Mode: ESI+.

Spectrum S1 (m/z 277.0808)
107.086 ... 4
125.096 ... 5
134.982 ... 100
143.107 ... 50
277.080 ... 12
C9H19NaO6P+; most likely C9H19O6P as [M+Na]+. No structure assigned. Confidence 0.83. Eluted at 14.5 min.
Annotated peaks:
- 277.080 precursor
- 143.107 C8H15O2+
- 134.982 CH5NaO4P+
- 125.096 C8H13O+

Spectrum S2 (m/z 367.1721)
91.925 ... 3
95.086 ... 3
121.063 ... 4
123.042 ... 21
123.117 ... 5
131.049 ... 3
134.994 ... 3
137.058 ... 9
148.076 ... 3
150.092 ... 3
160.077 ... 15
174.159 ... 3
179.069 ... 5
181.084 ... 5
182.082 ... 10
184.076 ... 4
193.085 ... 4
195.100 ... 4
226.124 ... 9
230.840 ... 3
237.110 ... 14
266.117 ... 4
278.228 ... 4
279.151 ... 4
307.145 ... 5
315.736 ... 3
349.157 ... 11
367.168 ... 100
Low-mass fragments fit 150.092 C9H12NO+, 123.117 C9H15+, 95.086 C7H11+. Eluted at 15.1 min.

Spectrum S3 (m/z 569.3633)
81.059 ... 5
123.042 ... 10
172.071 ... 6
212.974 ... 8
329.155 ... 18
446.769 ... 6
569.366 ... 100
Tentative composition C30H58KO5S+. This ion alone may not settle the call. Eluted at 15.2 min.

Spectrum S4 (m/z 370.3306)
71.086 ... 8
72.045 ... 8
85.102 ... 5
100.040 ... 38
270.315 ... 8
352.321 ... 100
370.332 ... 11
Likely 4-(octadecylamino)-4-oxobutanoic acid, CCCCCCCCCCCCCCCCCCNC(=O)CCC(=O)O or a close isomer (C22H43NO3, [M+H]+). Class: Fatty Acyls. Confidence 0.72. Eluted at 15.3 min.
Annotated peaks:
- 370.332 precursor
- 352.321 C22H42NO2+ (H2O lost)
- 270.315 C18H40N+
- 100.040 C4H6NO2+
- 85.102 C6H13+
- 72.045 C3H6NO+
- 71.086 C5H11+
Chance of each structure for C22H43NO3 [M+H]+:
- 4-(octadecylamino)-4-oxobutanoic acid, CCCCCCCCCCCCCCCCCCNC(=O)CCC(=O)O, p=72%
- none of these, p=28%

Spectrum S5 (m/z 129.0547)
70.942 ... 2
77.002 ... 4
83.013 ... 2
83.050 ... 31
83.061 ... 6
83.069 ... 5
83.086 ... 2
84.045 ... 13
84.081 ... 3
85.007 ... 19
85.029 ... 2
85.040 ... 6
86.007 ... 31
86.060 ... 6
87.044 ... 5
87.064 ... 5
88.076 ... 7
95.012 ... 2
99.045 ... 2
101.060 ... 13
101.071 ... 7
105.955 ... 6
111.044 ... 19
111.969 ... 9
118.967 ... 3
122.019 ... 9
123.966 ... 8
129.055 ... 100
C6H9O3+; most likely C6H8O3 as [M+H]+. No structure assigned. Eluted at 15.7 min.

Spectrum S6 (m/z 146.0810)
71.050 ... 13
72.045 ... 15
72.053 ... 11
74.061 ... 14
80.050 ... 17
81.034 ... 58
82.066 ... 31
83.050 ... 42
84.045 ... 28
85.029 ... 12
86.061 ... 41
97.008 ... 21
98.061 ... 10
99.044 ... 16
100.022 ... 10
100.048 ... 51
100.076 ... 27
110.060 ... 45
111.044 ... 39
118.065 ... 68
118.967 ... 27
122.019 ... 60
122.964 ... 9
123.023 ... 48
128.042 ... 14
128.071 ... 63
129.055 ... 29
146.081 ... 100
Composition C6H12NO3+; not identified further. Confidence 1.00. Eluted at 15.7 min.
Annotated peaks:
- 146.081 precursor
- 129.055 C6H9O3+ (NH3 lost)
- 128.071 C6H10NO2+ (H2O lost)
- 111.044 C6H7O2+ (H2O + NH3 lost)
- 110.060 C6H8NO+ (2 H2O lost)
- 100.076 C5H10NO+ (CH2O2 lost)
- 99.044 C5H7O2+ (CH5NO lost)
- 98.061 C5H8NO+ (CH4O2 lost)
- 86.061 C4H8NO+ (C2H4O2 lost)
- 85.029 C4H5O2+ (C2H7NO lost)
- 84.045 C4H6NO+ (C2H6O2 lost)
- 83.050 C5H7O+ (CH5NO2 lost)
- 82.066 C5H8N+ (CH2O2 + H2O lost)
- 81.034 C5H5O+ (CH7NO2 lost)
- 80.050 C5H6N+ (CH6O3 lost)
- 74.061 C3H8NO+ (C3H4O2 lost)
- 72.045 C3H6NO+ (C3H6O2 lost)
- 71.050 C4H7O+ (C2H5NO2 lost)

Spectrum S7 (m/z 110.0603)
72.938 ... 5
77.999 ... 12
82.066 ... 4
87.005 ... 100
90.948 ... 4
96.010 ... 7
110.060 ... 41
Tentative composition C6H8NO+. Much of the strong signal is not assigned to this ion. Eluted at 15.7 min.

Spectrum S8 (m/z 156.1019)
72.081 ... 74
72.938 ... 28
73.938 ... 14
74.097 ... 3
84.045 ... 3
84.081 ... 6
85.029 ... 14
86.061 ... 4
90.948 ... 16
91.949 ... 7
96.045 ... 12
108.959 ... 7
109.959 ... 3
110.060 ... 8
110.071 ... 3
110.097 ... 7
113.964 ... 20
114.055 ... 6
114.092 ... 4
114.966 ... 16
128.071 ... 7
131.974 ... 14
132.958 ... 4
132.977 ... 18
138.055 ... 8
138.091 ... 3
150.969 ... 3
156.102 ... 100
Composition C8H14NO2+; not identified further. Eluted at 15.8 min.

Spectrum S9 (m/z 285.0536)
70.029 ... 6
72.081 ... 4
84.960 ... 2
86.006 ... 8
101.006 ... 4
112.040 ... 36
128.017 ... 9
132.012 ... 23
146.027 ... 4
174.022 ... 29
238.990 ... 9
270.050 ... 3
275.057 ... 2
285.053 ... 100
Tentative formulas, best first: C11H13N2O5S+, score 0.72. The first would be C11H12N2O5S as [M+H]+. Assuming C11H13N2O5S+: assigned ions: 174.022 C6H8NO3S+, 146.027 C5H8NO2S+, 132.012 C4H6NO2S+, 128.017 C5H6NOS+, 112.040 C5H6NO2+, 101.006 C4H5OS+, 86.006 C3H4NS+, 70.029 C3H4NO+. Eluted at 15.8 min.

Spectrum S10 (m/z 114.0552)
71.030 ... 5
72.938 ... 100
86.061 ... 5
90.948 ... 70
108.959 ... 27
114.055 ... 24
Tentative composition C5H8NO2+. May be an in-source fragment. Much of the strong signal is not assigned to this ion. Eluted at 15.9 min.

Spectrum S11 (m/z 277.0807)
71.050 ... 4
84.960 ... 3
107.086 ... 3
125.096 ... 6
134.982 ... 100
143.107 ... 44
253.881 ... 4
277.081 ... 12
C9H19NaO6P+; most likely C9H19O6P as [M+Na]+. No structure assigned. Confidence 0.83. Eluted at 16.0 min.
Annotated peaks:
- 277.081 precursor
- 143.107 C8H15O2+
- 134.982 CH5NaO4P+
- 125.096 C8H13O+
- 71.050 C4H7O+

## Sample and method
Sample origin: Streptomyces clavuligerus
MS platform: Q Exactive
Genotype: nocE overexpression
Extract: methanol
Project: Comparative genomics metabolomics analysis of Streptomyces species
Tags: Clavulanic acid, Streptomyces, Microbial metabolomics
